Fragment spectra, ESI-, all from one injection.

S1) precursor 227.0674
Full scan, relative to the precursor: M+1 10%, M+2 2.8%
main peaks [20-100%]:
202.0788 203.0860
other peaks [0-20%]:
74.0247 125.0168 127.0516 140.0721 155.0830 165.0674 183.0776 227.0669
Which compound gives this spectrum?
Composition C9H11N2O5-; not identified further. A better scan would help confirm this. Much of the strong signal is not assigned to this ion. Retention time: 3.5 min. Collision energy 30.

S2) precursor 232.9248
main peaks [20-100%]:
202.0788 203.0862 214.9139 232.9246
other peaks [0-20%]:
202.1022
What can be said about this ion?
Likely inorganic or metal-containing ion. A better scan would help confirm this. Estimated probability 0.78. Retention time: 3.5 min. Collision energy 30.

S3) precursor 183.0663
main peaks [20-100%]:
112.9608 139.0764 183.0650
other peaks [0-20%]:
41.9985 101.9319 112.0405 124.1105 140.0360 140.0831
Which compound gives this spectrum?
Composition C9H11O4-; not identified further. A better scan would help confirm this. The spectrum may be mixed. Retention time: 3.5 min. Collision energy 30.

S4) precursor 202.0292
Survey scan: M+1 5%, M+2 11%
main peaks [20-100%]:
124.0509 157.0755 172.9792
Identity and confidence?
Ion formula probably C6H8N3O3S-. Another ion of the same compound would help confirm this. Retention time: 3.5 min. Collision energy 30.

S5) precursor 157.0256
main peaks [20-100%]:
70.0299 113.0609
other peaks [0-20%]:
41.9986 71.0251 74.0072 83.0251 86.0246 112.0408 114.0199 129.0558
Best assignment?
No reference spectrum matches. Formula: undetermined. By mass alone: 114.0199 C4H4NO3-, 86.0246 C3H4NO2-, 83.0251 C3H3N2O-, 71.0251 C2H3N2O-, 70.0299 C3H4NO-. The spectrum may be mixed. Retention time: 3.5 min. Collision energy 30.

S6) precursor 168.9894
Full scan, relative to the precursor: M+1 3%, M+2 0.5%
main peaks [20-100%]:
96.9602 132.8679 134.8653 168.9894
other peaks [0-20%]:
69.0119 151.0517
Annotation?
Likely inorganic or metal-containing ion. Estimated probability 0.65. Retention time: 3.5 min. Collision energy 30.

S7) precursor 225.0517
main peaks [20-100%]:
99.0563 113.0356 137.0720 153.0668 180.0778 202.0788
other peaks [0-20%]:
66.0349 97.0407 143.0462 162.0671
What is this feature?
Ion formula probably C9H9N2O5-. Class: Carboxylic acids and derivatives. Estimated probability 0.61. The spectrum may be mixed. Retention time: 3.5 min. Collision energy 30.
Annotated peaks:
  153.0668 C7H9N2O2- loss of C2O3
  143.0462 C5H7N2O3- loss of C4H2O2
  137.0720 C7H9N2O- loss of C2O4
  113.0356 C4H5N2O2-
  97.0407 C4H5N2O-
  66.0349 C4H4N-

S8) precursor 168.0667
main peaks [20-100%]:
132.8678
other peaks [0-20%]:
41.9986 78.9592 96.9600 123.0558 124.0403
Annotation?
Ion formula probably C8H10NO3-. A better scan would help confirm this. Much of the strong signal is not assigned to this ion. The spectrum may be mixed. Retention time: 3.5 min. Collision energy 30.

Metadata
Acquired on: Thermo Orbitrap Exploris 120
Run details: run type: pooled QC; material: Tumor cells; chromatography: HILIC; ACQUITY UPLC BEH Amide (150 x 2.1 mm, 1.7 μm)
Dataset: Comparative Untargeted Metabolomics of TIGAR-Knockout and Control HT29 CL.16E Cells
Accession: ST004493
